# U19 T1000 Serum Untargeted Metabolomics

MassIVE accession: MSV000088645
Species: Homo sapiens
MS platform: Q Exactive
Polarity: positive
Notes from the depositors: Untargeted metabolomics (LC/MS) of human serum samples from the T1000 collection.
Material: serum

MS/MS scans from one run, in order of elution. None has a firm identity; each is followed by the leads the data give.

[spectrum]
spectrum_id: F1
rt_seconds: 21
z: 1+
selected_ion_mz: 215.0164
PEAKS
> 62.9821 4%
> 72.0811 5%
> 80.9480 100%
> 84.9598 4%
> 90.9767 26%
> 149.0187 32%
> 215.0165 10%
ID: Likely inorganic or metal-containing ion. Estimated probability 0.80.

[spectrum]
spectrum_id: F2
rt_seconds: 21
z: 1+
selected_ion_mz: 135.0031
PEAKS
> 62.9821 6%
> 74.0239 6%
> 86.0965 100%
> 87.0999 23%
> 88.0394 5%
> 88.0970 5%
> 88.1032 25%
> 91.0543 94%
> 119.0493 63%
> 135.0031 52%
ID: No confident formula. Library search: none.

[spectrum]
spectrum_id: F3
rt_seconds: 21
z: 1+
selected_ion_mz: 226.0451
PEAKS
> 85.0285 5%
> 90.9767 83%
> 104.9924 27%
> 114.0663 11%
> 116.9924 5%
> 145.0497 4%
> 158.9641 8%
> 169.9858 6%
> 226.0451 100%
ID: Likely inorganic or metal-containing ion. Estimated probability 0.80.

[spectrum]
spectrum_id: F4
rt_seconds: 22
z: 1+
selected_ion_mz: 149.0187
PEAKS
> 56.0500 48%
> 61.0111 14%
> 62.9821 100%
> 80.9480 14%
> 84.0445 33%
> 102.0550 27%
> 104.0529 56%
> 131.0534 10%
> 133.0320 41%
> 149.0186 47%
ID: No confident formula. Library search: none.

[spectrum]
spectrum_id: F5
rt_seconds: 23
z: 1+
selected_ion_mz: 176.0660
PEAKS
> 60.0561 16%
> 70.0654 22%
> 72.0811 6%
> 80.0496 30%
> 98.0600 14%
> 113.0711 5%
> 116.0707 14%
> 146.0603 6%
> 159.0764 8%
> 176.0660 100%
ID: Best ion formula, uncertain: C5H10N3O4+. May be an in-source fragment.

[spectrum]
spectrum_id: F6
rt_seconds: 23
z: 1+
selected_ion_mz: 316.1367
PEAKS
> 80.9480 30%
> 82.9450 16%
> 135.0031 9%
> 143.0317 23% C4H8NaO4+ loss of C8H15NO3
> 154.0841 8% C6H13NNaO2+ loss of C6H10O5
> 154.9693 9%
> 191.0405 15%
> 196.0948 22% C8H15NNaO3+ loss of C4H8O4
> 236.1258 9% C11H19NNaO3+ loss of CH4O4
> 316.1367 100% C12H23NNaO7+ (precursor)
ID: Composition C12H23NNaO7+; not identified further. Estimated probability 0.99.

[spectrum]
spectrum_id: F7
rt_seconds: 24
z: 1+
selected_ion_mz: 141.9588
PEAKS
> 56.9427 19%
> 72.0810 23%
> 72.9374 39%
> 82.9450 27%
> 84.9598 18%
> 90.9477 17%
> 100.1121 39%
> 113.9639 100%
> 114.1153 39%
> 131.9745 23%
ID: Likely inorganic or metal-containing ion. Estimated probability 0.80.

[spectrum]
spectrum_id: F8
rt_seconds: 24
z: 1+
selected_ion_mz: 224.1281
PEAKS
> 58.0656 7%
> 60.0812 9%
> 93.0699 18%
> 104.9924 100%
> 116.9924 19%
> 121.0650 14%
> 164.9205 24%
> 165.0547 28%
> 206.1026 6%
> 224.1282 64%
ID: Best ion formula, uncertain: C12H18NO3+. Much of the strong signal is not assigned to this ion.

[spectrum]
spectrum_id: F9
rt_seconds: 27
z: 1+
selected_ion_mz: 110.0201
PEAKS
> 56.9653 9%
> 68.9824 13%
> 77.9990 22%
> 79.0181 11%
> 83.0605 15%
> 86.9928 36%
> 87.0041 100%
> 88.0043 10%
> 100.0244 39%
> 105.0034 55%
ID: Reads as magnesium adduct ion (MgC2H4N3O+). Estimated probability 0.65.

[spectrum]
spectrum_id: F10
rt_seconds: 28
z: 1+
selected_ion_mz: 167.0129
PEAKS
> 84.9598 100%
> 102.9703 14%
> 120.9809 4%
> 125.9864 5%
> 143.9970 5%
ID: Likely inorganic or metal-containing ion. Estimated probability 0.80.

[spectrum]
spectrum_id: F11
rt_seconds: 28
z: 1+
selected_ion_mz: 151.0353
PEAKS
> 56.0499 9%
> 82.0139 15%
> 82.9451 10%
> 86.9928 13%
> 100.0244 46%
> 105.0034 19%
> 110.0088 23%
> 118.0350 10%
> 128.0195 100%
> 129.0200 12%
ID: Reads as magnesium adduct ion (MgC5H7N2O2+). Estimated probability 0.79.

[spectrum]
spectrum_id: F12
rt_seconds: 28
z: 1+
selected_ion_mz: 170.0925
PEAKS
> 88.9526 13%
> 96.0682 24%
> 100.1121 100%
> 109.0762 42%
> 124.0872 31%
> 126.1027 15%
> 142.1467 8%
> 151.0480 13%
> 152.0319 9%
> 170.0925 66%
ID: Composition C7H12N3O2+; not identified further.

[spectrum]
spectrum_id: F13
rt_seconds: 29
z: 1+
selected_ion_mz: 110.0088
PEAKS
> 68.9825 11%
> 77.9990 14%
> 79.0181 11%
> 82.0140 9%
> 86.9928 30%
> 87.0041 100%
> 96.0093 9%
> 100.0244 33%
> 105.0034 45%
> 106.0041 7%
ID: Reads as magnesium adduct ion (MgC3H4NO2+). Estimated probability 0.94.

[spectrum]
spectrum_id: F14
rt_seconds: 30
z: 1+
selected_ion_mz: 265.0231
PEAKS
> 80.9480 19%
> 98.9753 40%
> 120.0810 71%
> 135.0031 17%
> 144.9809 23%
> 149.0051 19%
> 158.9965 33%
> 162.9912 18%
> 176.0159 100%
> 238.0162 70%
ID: Reads as calcium adduct ion (CaC7H13O8+). This scan alone may not settle the call. Estimated probability 0.90.

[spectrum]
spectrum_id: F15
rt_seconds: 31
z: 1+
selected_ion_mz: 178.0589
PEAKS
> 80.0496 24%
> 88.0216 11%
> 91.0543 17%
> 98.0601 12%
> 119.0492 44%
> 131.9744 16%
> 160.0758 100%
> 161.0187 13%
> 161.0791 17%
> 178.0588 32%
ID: Best ion formula, uncertain: C6H9N3NaO2+.

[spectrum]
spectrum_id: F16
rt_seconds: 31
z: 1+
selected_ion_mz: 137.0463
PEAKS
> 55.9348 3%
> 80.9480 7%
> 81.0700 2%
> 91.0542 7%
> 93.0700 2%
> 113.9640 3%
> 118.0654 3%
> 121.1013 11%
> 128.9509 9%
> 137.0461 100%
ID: Composition C5H5N4O+; not identified further. This scan alone may not settle the call.

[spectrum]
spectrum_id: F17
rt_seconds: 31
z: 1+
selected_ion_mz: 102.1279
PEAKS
> 56.9652 3%
> 57.0703 1% C4H9+ loss of C2H7N
> 58.0656 4% C3H8N+ loss of C3H8
> 60.0448 1%
> 72.0811 2% C4H10N+ loss of C2H6
> 74.0967 13% C4H12N+ loss of C2H4
> 79.0181 2%
> 84.9598 3%
> 95.0491 3%
> 102.1278 100% C6H16N+ (precursor)
ID: Likely Triethylamine, CCN(CC)CC (C6H15N, [M+H]+). Likely class: Organonitrogen compounds. This scan alone may not settle the call. Estimated probability 0.71.
Possible structures for C6H15N [M+H]+ (probability): Triethylamine, CCN(CC)CC 71% | other 29%

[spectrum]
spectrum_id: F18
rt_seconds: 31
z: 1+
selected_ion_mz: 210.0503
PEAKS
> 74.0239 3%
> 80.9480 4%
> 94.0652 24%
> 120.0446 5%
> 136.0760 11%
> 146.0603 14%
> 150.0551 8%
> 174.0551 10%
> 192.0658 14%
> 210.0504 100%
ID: Fragments with one fitting formula: 74.0239 C2H4NO2+. No confident formula. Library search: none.

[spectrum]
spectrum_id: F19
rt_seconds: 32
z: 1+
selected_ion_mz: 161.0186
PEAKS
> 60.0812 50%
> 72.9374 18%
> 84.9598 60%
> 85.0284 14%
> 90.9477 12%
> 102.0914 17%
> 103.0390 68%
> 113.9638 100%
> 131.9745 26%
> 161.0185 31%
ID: Likely inorganic or metal-containing ion. This scan alone may not settle the call. Estimated probability 0.78.

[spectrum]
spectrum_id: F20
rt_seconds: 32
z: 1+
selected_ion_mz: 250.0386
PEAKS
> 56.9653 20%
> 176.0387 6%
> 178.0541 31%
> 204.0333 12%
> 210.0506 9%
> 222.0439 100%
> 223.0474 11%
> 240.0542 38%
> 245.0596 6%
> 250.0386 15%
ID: Reads as calcium adduct ion (CaC10H12NO4+). Estimated probability 0.67.

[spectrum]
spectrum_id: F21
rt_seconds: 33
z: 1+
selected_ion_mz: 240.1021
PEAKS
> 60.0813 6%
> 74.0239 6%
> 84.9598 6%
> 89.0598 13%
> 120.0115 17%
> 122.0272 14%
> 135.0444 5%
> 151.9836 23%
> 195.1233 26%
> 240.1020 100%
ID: Fragments with one fitting formula: 89.0598 C4H9O2+, 74.0239 C2H4NO2+, 60.0813 C3H10N+. No confident formula. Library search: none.

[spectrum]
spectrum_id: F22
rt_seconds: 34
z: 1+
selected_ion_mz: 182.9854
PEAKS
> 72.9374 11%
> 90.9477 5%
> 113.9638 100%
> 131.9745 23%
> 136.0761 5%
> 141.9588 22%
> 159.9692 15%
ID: Likely inorganic or metal-containing ion. Estimated probability 0.80.

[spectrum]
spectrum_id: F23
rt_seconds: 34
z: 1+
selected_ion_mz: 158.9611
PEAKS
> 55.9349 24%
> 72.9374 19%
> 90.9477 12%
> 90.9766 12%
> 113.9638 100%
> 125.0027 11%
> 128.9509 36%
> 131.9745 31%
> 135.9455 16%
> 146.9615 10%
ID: Likely inorganic or metal-containing ion. Estimated probability 0.80.

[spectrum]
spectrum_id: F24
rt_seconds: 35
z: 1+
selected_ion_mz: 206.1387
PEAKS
> 76.0759 100% C3H10NO+ loss of C6H10O3
> 80.9480 26%
> 84.9598 56%
> 102.0550 20% C4H8NO2+ loss of C5H12O2
> 120.0809 33% C8H10N+ loss of CH10O4
> 125.9864 20%
> 143.9970 22%
> 170.1175 15% C9H16NO2+ loss of 2 H2O
> 188.1284 34% C9H18NO3+ loss of H2O
> 206.1387 57% C9H20NO4+ (precursor)
ID: Tentatively Dexpanthenol, CC(C)(CO)C(O)C(=O)NCCCO (C9H19NO4, [M+H]+). Likely class: Fatty Acyls. Estimated probability 0.57.
Possible structures for C9H19NO4 [M+H]+ (probability): Dexpanthenol, CC(C)(CO)C(O)C(=O)NCCCO 57% | 2,4-dihydroxy-2-(3-hydroxypropylamino)-3,3-dimethylbutanal, CC(C)(CO)C(O)(C=O)NCCCO 3% | other 40%

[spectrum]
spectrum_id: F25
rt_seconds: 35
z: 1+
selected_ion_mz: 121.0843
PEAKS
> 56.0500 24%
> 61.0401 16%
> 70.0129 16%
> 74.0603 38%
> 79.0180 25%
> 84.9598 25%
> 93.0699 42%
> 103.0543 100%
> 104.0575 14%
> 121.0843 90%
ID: Composition C8H10N+; not identified further. What was isolated is the M+1 isotope of that ion. Estimated probability 0.91.

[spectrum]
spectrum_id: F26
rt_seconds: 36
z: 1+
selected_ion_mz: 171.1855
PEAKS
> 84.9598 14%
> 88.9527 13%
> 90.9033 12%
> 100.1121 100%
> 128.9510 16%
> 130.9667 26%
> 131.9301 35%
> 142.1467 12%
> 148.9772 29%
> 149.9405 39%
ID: Likely formula C10H22N2 ([M+H]+, ion C10H23N2+). Much of the strong signal is not assigned to this ion.

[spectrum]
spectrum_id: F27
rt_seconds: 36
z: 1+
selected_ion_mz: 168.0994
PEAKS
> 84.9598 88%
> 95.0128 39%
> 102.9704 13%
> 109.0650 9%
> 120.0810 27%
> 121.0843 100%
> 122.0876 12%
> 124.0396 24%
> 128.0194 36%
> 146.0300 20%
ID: Composition C7H15NNaO2+; not identified further. This ion alone may not settle the call. Much of the strong signal is not assigned to this ion.

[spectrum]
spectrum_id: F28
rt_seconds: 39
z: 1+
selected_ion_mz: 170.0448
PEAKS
> 72.0811 8%
> 88.9526 17%
> 95.0128 100% C5H3O2+ loss of C2H5NO2
> 100.1121 77%
> 124.0395 47% C6H6NO2+ loss of CH2O2
> 128.0194 10%
> 130.9667 9%
> 142.1466 11%
> 148.9772 11%
> 152.0345 7% C7H6NO3+ loss of H2O
ID: Tentatively N-(2-furoyl)glycine, O=C(O)CNC(=O)c1ccco1 (C7H7NO4, [M+H]+). Estimated probability 0.65.
Possible structures for C7H7NO4 [M+H]+ (probability): N-(2-furoyl)glycine, O=C(O)CNC(=O)c1ccco1 65% | other 35%

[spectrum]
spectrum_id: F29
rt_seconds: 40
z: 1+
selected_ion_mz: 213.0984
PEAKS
> 84.9595 8%
> 88.0757 12% C4H10NO+ loss of C4H3N3O2
> 100.1121 7%
> 128.9506 5%
> 131.9299 7%
> 149.9404 7%
> 169.1697 6%
> 170.0800 30% C6H10N4O2+•
> 185.1036 100% C7H13N4O2+ loss of CO
> 186.1071 8%
ID: Tentatively CN(C=O)c1c(N)n(C)c(=O)n(C)c1=O (C8H12N4O3, [M+H]+). Estimated probability 0.66.
Possible structures for C8H12N4O3 [M+H]+ (probability): CN(C=O)c1c(N)n(C)c(=O)n(C)c1=O 66% | other 34%

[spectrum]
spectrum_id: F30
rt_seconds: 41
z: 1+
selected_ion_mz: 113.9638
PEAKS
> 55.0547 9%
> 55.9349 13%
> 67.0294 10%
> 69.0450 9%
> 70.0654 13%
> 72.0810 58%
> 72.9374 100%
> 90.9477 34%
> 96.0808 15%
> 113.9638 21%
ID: Reads as iron adduct ion (FeC2H4NO+). This scan alone may not settle the call. Estimated probability 0.95.

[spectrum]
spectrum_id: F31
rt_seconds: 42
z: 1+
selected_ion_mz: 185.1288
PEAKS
> 84.9598 12%
> 98.0601 7% C5H8NO+ loss of C4H9NO
> 100.0757 7% C5H10NO+ loss of C4H7NO
> 117.9799 4%
> 125.1075 27% C7H13N2+ loss of C2H4O2
> 126.0915 100% C7H12NO+ loss of C2H5NO
> 127.0948 8%
> 143.1181 13% C7H15N2O+ loss of C2H2O
> 185.1287 20% C9H17N2O2+ (precursor)
ID: Tentatively N-[3-(2-oxopyrrolidin-1-yl)propyl]acetamide, CC(=O)NCCCN1CCCC1=O (C9H16N2O2, [M+H]+). Estimated probability 0.51.
Possible structures for C9H16N2O2 [M+H]+ (probability): N-[3-(2-oxopyrrolidin-1-yl)propyl]acetamide, CC(=O)NCCCN1CCCC1=O 51% | other 49%

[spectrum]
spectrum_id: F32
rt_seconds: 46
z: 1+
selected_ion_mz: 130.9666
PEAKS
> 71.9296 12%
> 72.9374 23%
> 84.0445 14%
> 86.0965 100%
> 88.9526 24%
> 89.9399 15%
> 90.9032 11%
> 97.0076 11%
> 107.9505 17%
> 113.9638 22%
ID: Reads as iron adduct ion (FeC2H5NO2+). Estimated probability 0.97.

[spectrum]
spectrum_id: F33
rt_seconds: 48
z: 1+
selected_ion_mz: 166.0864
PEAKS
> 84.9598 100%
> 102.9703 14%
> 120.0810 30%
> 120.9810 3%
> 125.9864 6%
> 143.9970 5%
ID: Composition C9H12NO2+; not identified further. Much of the strong signal is not assigned to this ion.

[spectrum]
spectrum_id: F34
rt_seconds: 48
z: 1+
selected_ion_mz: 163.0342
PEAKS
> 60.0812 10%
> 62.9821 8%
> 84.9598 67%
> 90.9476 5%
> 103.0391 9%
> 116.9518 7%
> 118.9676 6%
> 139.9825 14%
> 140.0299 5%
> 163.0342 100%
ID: No confident formula. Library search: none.
